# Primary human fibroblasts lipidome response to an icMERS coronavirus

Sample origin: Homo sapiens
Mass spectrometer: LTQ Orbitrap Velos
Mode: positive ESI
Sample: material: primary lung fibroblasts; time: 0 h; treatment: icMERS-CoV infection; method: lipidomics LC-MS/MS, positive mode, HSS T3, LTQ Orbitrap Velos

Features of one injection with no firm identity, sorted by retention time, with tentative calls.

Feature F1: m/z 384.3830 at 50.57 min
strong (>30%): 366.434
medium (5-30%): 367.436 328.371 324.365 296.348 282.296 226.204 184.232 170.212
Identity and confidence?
Best ion formula, uncertain: C24H50NO2+.

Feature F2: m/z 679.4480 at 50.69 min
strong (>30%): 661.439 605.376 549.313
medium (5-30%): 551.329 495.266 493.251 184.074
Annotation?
Losses from the precursor: H2O to 661.439. Ranked ion formulas (unconfirmed): C32H63N4O11+ (100% of fragment height). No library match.

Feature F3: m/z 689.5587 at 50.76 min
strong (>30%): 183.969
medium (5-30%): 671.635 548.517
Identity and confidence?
Likely inorganic or metal-containing ion. Confidence 0.65.

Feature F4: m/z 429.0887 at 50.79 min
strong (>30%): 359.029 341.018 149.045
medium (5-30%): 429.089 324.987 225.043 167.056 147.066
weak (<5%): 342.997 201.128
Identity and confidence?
Likely siloxane background ion. Confidence 0.95.

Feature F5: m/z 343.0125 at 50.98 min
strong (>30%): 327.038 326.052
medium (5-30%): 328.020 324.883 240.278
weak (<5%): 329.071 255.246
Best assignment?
Likely inorganic or metal-containing ion. This scan alone may not settle the call. Confidence 0.75.

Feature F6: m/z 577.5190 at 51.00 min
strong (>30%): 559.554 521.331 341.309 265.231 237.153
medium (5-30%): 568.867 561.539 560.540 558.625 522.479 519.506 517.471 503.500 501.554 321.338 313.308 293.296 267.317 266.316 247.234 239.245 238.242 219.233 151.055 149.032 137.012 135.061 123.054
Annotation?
The ion is C37H69O4+. This scan alone may not settle the call. Some main peaks are unassigned, so the spectrum may be mixed.

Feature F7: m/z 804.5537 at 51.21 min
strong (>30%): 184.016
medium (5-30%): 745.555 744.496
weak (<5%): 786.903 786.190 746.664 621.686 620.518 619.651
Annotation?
A weak lead: PC 38:7, C46H78NO8P, [M+H]+. This scan alone may not settle the call. Confidence 0.69.
Assigned peaks: 184.016 C7H7NO3P+; 744.496 C43H71NO7P+ (loss of C3H8O)

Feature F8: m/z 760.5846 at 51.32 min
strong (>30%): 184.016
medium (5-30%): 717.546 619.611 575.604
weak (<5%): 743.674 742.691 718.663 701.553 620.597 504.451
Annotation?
Probably PC 34:1, C42H82NO8P, as [M+H]+. This scan alone may not settle the call. Confidence 0.85.
Assigned peaks: 184.016 C7H7NO3P+

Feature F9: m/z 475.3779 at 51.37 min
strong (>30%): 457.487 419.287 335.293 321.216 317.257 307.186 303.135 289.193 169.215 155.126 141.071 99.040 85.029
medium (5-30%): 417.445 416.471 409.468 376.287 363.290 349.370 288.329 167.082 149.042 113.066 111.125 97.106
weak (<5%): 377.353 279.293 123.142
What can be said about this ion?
The ion is C30H51O4+. This scan alone may not settle the call. Some main peaks are unassigned, so the spectrum may be mixed.

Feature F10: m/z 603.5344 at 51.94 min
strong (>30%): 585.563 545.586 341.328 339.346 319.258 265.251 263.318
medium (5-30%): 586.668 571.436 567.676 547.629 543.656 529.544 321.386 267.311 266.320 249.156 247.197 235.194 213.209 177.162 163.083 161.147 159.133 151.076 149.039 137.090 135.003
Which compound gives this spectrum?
The ion is C39H71O4+. This scan alone may not settle the call.

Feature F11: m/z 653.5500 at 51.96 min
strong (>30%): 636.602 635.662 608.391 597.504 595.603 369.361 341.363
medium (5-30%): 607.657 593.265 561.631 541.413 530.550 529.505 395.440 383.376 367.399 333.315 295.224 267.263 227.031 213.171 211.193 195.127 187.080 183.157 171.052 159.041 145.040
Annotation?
The ion is C43H73O4+. This scan alone may not settle the call. Some main peaks are unassigned, so the spectrum may be mixed.

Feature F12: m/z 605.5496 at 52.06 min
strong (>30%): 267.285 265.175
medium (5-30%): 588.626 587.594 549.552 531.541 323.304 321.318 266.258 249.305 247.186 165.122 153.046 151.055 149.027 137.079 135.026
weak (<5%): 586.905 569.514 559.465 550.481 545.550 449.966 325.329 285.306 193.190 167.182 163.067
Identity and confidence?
The ion is C39H73O4+. This scan alone may not settle the call.

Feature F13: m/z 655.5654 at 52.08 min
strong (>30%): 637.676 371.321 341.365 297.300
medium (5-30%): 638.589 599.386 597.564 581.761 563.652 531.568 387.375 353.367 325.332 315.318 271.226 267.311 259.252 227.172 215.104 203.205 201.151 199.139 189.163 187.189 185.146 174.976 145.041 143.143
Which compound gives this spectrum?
The ion is C43H75O4+. This scan alone may not settle the call. Some main peaks are unassigned, so the spectrum may be mixed.

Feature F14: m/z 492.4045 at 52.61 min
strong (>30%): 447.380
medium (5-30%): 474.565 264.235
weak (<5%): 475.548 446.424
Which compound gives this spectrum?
Best ion formula, uncertain: C30H54NO4+. This scan alone may not settle the call.

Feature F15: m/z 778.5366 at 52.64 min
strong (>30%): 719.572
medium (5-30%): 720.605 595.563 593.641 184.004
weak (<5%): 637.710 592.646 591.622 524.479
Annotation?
Best ion formula, uncertain: C42H78NNaO8P+. This scan alone may not settle the call.

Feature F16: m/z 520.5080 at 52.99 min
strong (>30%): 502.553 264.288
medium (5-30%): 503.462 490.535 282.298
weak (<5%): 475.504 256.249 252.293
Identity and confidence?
The ion is C34H66NO2+. This scan alone may not settle the call. Some main peaks are unassigned, so the spectrum may be mixed.

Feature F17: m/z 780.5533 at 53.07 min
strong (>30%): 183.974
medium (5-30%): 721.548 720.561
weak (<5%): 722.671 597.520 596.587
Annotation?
Best ion formula, uncertain: C44H79NO8P+. Some main peaks are unassigned, so the spectrum may be mixed.

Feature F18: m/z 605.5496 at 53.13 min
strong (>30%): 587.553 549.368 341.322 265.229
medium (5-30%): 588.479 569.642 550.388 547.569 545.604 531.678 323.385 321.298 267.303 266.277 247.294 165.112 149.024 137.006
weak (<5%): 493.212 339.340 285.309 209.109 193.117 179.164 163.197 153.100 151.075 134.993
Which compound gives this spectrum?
The ion is C39H73O4+. This scan alone may not settle the call. Some main peaks are unassigned, so the spectrum may be mixed.

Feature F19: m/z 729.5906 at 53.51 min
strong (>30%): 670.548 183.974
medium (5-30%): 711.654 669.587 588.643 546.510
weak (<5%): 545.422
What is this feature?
Best ion formula, uncertain: C41H82N2O6P+. This scan alone may not settle the call.
